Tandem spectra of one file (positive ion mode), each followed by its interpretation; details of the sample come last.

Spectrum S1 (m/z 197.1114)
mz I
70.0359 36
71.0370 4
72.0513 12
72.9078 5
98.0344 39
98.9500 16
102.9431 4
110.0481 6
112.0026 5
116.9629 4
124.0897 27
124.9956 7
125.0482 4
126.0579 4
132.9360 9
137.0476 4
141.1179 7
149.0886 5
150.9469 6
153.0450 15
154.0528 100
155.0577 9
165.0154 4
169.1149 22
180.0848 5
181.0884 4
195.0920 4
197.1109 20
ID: Unknown. RT 4.0 min.

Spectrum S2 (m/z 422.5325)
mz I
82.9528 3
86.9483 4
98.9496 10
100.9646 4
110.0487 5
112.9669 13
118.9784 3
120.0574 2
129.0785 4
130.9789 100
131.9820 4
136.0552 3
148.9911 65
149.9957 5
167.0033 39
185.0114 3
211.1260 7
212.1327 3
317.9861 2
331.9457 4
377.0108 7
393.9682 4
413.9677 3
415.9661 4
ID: Reads as inorganic or metal-containing ion. (p = 0.80). RT 4.0 min.

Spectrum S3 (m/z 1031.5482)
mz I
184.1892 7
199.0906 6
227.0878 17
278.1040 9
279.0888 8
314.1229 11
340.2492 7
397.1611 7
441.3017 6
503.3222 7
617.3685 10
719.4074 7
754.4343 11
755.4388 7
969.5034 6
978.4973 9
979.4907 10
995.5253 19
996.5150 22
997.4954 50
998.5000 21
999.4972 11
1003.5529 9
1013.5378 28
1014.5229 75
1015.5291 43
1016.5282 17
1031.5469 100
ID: Losses from the precursor: H2O to 1013.5378, CO to 1003.5529, 2 H2O to 995.5253. RT 4.1 min.

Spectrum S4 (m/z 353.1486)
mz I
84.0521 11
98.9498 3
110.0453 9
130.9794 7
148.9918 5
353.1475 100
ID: Best ion formula, uncertain: C18H22N2NaO4+. A better scan would help confirm this. RT 4.2 min.

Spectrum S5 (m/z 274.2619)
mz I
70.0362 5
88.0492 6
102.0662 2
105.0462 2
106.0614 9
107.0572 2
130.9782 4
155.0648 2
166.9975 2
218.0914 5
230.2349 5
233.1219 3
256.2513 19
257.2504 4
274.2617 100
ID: Losses from the precursor: H2O to 256.2513. Low-mass fragments fit 102.0662 C3H8N3O+. RT 4.2 min.

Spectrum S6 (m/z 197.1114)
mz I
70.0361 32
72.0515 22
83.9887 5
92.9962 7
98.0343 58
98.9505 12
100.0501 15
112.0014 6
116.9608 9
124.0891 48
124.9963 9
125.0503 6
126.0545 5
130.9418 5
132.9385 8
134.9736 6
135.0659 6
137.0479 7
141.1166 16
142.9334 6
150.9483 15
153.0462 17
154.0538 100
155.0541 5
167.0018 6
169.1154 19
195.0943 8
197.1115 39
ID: Losses from the precursor: CO to 169.1154. Low-mass fragments fit 100.0501 C3H6N3O+. RT 4.5 min.

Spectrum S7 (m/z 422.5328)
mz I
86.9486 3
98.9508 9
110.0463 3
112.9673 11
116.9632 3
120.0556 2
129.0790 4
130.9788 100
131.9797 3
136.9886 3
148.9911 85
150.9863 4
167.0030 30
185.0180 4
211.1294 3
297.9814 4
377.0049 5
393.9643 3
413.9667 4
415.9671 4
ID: Reads as inorganic or metal-containing ion. (p = 0.80). RT 4.5 min.

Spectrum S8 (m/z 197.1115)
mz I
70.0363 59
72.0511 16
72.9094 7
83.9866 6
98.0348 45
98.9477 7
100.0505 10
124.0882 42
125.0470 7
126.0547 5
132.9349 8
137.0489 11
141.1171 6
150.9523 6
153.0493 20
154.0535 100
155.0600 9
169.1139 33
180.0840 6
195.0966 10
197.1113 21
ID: Low-mass fragments fit 100.0505 C3H6N3O+. RT 5.2 min.

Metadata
Source: Staphylococcus sp.
MS platform: impact HD
Sample metadata: material: culture extract of skin isolate; extract: SPE HLB, 100% MeOH elution; setting: human skin isolate; medium: TSB
Dataset: Human Skin Microbiome Isolates
